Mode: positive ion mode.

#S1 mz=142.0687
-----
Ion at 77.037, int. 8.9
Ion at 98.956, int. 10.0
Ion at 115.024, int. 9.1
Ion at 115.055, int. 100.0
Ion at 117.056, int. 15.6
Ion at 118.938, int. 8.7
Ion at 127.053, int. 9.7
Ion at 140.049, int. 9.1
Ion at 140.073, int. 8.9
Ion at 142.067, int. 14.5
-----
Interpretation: Best ion formula, uncertain: C7H12NS+. Much of the strong signal is not assigned to this ion. Retention time: 127 s.

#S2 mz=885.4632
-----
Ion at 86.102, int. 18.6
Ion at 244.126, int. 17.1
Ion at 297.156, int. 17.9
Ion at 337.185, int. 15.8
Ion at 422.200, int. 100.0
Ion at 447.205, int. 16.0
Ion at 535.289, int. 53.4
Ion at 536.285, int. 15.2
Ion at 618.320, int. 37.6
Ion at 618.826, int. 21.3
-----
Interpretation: Formula: undetermined. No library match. Retention time: 165 s.

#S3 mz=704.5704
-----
Ion at 140.069, int. 12.1
Ion at 171.078, int. 8.7 = C5H16O4P+
Ion at 179.105, int. 8.5
Ion at 180.929, int. 11.2
Ion at 184.074, int. 100.0 = C5H15NO4P+
Ion at 185.078, int. 10.6
Ion at 222.132, int. 8.7
Ion at 344.158, int. 10.8
Ion at 346.890, int. 8.7
Ion at 548.292, int. 9.8
-----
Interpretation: Likely formula C38H75N2O6P ([M+NH4]+, ion C38H79N3O6P+). Retention time: 320 s.

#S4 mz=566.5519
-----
Ion at 158.963, int. 10.9
Ion at 226.952, int. 30.7
Ion at 252.266, int. 6.9
Ion at 264.268, int. 100.0 = C18H34N+
Ion at 265.271, int. 12.7
Ion at 282.284, int. 11.9
Ion at 283.285, int. 8.1
Ion at 284.292, int. 6.3
Ion at 548.535, int. 6.1
Ion at 549.533, int. 5.2
-----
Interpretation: Probably Cer 36:1;O2, C36H71NO3, as [M+H]+. Retention time: 399 s.

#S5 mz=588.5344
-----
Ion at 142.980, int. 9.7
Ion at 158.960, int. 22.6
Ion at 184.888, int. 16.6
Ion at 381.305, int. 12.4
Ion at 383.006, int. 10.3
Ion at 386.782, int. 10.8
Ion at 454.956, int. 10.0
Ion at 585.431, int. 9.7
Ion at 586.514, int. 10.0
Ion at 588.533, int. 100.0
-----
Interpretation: Composition C36H71NNaO3+; not identified further. This ion alone may not settle the call. Retention time: 400 s.

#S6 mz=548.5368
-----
Ion at 133.030, int. 7.5
Ion at 156.012, int. 6.9
Ion at 252.268, int. 11.3 = C17H34N+
Ion at 252.888, int. 13.0
Ion at 264.268, int. 100.0 = C18H34N+
Ion at 265.268, int. 15.6
Ion at 282.273, int. 27.5
Ion at 362.165, int. 6.7
Ion at 545.358, int. 15.0
Ion at 546.363, int. 9.7
-----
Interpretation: Composition C36H70NO2+; not identified further. A better scan would help confirm this. Retention time: 407 s.

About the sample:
Species: Veillonella montpellierensis
MS platform: maXis
Preparation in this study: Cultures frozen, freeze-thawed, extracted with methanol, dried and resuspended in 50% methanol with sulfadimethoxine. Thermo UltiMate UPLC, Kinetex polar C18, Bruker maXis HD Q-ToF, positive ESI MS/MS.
Medium: fecal culture medium with bile salts
Method: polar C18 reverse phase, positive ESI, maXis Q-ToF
Material: bacterial culture
Extract: methanol
Time: 72 h anaerobic incubation
Strain: Veillonella montpellierensis DNF00314
Study: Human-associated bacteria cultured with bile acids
